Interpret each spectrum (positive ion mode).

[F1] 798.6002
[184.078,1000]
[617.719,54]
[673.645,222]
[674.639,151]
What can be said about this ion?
Best ion formula, uncertain: C45H85NO8P+. Some main peaks are unassigned, so the spectrum may be mixed. Observed at 20.4 min.

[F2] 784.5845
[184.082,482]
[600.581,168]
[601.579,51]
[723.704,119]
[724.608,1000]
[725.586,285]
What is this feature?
Best ion formula, uncertain: C44H83NO8P+. This scan alone may not settle the call. Observed at 20.6 min.

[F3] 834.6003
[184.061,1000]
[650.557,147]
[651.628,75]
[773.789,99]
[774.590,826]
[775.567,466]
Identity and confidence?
Ion C48H85NO8P+, likely [M+H]+ of C48H84NO8P; structure open. Class: Glycerophospholipids. This scan alone may not settle the call. Confidence 0.86. Observed at 20.6 min.
Assigned peaks: 775.567: C46H80O7P+ loss of C2H5NO; 184.061: C8H10NO4+

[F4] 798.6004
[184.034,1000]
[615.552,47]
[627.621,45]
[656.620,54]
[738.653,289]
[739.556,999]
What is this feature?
Best ion formula, uncertain: C45H85NO8P+. Observed at 21.0 min.

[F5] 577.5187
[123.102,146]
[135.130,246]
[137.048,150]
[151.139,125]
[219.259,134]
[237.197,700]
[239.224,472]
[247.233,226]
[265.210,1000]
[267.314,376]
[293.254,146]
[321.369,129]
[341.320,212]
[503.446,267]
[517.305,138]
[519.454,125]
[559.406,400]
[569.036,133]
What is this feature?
The ion is C37H69O4+. This scan alone may not settle the call. Some main peaks are unassigned, so the spectrum may be mixed. Observed at 21.1 min.

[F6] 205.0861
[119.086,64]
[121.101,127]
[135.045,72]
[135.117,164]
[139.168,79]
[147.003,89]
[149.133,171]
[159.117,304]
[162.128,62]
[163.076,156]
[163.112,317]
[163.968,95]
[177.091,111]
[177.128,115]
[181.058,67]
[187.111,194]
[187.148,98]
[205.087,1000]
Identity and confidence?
Best ion formula, uncertain: C12H13O3+. This scan alone may not settle the call. Observed at 21.5 min.

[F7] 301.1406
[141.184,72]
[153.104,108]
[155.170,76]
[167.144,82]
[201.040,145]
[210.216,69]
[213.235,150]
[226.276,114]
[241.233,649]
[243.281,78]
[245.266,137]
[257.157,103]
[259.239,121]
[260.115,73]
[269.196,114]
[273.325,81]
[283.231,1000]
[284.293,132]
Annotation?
The ion is C16H22NaO4+. This ion alone may not settle the call. Some main peaks are unassigned, so the spectrum may be mixed. Observed at 21.8 min.

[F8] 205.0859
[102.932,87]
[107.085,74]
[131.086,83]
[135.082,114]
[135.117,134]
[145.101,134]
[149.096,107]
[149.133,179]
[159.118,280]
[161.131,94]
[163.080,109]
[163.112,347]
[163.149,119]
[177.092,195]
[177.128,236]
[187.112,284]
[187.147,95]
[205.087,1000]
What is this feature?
Best ion formula, uncertain: C12H13O3+. This scan alone may not settle the call. Observed at 21.9 min.

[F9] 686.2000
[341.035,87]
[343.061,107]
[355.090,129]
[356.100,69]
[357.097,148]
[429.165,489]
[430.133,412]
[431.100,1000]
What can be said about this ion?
Reads as siloxane background ion. This scan alone may not settle the call. Confidence 0.93. Observed at 22.0 min.

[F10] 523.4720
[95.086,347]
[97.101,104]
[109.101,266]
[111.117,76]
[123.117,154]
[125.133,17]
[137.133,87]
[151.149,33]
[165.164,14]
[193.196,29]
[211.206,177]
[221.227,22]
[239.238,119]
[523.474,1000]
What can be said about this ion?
Best ion formula, uncertain: C33H63O4+. Observed at 22.1 min.
Assigned peaks: 523.474: C33H63O4+ precursor; 239.238: C16H31O+; 221.227: C16H29+; 211.206: C14H27O+; 193.196: C14H25+; 165.164: C12H21+; 151.149: C11H19+; 137.133: C10H17+; 125.133: C9H17+; 123.117: C9H15+; 111.117: C8H15+; 109.101: C8H13+; 97.101: C7H13+; 95.086: C7H11+

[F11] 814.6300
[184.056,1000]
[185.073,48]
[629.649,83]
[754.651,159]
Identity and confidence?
Best ion formula, uncertain: C46H89NO8P+. This scan alone may not settle the call. Observed at 22.2 min.

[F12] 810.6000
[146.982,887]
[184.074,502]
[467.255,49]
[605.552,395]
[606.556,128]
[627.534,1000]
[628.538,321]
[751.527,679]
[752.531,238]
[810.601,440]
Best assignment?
The ion is C44H86NNaO8P+. This scan alone may not settle the call. Confidence 0.91. Observed at 22.2 min.
Assigned peaks: 810.601: C44H86NNaO8P+ precursor; 751.527: C41H77NaO8P+ loss of C3H9N; 605.552: C39H73O4+; 467.255: C23H41NaO6P+; 146.982: C2H5NaO4P+

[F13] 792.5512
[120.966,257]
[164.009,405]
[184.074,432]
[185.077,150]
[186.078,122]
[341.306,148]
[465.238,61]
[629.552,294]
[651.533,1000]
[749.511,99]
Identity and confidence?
Best ion formula, uncertain: C43H80NNaO8P+. Confidence 0.82. Observed at 22.3 min.
Assigned peaks: 749.511: C41H75NaO8P+ loss of C2H5N; 629.552: C41H73O4+ loss of C2H7NNaO4P; 465.238: C23H39NaO6P+; 341.306: C21H41O3+; 164.009: C2H8NNaO4P+

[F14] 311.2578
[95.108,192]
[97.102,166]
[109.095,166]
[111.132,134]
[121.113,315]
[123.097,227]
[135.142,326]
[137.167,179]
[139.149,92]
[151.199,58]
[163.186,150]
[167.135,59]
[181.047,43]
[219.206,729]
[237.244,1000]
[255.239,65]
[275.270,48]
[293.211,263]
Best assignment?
Best ion formula, uncertain: C19H35O3+. This scan alone may not settle the call. Some main peaks are unassigned, so the spectrum may be mixed. Observed at 22.3 min.

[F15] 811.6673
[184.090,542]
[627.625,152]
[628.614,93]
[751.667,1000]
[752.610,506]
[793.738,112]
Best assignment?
Best ion formula, uncertain: C47H92N2O6P+. This scan alone may not settle the call. Observed at 22.3 min.

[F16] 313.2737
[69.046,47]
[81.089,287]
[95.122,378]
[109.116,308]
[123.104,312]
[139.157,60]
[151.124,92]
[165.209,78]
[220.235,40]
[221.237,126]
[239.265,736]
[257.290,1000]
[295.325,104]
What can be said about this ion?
Best ion formula, uncertain: C19H37O3+. This scan alone may not settle the call. Some main peaks are unassigned, so the spectrum may be mixed. Observed at 22.5 min.

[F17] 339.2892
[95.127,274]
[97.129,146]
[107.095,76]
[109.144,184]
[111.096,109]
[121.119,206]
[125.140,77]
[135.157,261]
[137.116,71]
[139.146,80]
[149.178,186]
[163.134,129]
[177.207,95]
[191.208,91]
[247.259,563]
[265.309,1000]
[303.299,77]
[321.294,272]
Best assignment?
Best ion formula, uncertain: C21H39O3+. This scan alone may not settle the call. Some main peaks are unassigned, so the spectrum may be mixed. Observed at 22.5 min.

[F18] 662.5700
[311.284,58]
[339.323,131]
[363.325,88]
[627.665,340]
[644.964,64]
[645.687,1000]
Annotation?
Best ion formula, uncertain: C41H76NO5+. This scan alone may not settle the call. Some main peaks are unassigned, so the spectrum may be mixed. Observed at 23.0 min.

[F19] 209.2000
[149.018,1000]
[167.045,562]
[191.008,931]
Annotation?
Reads as siloxane background ion. This scan alone may not settle the call. Confidence 0.77. Observed at 23.0 min.

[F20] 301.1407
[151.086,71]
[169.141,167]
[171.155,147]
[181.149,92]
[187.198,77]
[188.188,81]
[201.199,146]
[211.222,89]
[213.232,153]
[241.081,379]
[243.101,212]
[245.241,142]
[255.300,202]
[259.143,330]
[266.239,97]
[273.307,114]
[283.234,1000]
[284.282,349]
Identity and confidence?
The ion is C16H22NaO4+. This ion alone may not settle the call. Some main peaks are unassigned, so the spectrum may be mixed. Observed at 23.1 min.

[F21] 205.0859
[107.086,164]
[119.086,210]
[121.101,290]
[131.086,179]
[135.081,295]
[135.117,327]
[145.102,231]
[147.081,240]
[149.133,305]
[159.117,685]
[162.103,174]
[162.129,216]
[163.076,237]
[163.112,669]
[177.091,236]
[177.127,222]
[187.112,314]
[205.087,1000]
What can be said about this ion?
The ion is C12H13O3+. This scan alone may not settle the call. Observed at 23.1 min.

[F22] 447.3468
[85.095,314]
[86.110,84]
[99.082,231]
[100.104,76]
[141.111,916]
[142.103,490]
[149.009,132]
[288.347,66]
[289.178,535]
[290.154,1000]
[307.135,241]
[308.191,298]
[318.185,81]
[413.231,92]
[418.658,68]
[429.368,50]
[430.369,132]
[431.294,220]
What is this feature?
Best ion formula, uncertain: C28H47O4+. Some main peaks are unassigned, so the spectrum may be mixed. Observed at 23.3 min.

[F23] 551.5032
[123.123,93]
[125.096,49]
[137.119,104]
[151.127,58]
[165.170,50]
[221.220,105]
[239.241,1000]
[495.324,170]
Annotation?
Best ion formula, uncertain: C35H67O4+. Observed at 23.3 min.

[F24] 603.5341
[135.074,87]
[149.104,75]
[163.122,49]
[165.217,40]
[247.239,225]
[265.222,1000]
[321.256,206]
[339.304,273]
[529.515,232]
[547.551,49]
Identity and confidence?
The ion is C39H71O4+. This scan alone may not settle the call. Some main peaks are unassigned, so the spectrum may be mixed. Observed at 23.5 min.

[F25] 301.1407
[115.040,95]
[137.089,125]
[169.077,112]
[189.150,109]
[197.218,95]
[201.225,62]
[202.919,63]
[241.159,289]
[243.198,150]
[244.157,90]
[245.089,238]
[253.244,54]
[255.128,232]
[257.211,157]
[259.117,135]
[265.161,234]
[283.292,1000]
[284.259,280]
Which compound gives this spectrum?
Best ion formula, uncertain: C16H22NaO4+. Some main peaks are unassigned, so the spectrum may be mixed. Observed at 23.6 min.

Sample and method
Sample origin: Homo sapiens
Acquired on: LTQ Orbitrap Velos
Method: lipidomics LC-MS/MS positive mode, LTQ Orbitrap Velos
Treatment: mock infection (no virus)
Time: 0 h
Extract: chloroform/methanol lipid phase (MPLEx)
Material: hepatocarcinoma cell line cells
Data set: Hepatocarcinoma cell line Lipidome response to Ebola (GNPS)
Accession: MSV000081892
